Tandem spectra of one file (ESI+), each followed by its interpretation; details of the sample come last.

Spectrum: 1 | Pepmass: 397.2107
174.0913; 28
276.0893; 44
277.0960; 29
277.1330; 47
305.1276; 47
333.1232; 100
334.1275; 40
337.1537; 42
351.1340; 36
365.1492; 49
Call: Best ion formula, uncertain: C23H29N2O4+. This scan alone may not settle the call. Elutes at 15.1 min.

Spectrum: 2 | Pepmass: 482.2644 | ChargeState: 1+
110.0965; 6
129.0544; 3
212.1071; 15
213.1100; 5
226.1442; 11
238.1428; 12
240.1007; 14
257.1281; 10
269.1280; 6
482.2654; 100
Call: By mass alone: 110.0965 C7H12N+. Formula candidates: C27H36N3O5+ (79% of fragment height). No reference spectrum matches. Elutes at 15.1 min.

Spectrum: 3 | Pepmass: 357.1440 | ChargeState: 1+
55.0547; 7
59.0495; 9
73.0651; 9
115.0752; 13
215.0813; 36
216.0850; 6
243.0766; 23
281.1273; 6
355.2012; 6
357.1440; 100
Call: Formula candidates: C19H21N2O5+ (83% of fragment height). The first would be C19H20N2O5 as [M+H]+. Under C19H21N2O5+: fragment formulas: 281.1273 C17H17N2O2+, 243.0766 C13H11N2O3+, 215.0813 C12H11N2O2+, 115.0752 C6H11O2+, 73.0651 C4H9O+, 59.0495 C3H7O+, 55.0547 C4H7+. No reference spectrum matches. Elutes at 15.1 min.

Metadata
Sample origin: Mitragyna speciosa
MS platform: Q Exactive Plus
Sample: strain: red vein; method: positive mode, Q Exactive Plus; material: leaf
Dataset: Mitragyna speciosa alkaloid fraction from MeOH crude extract
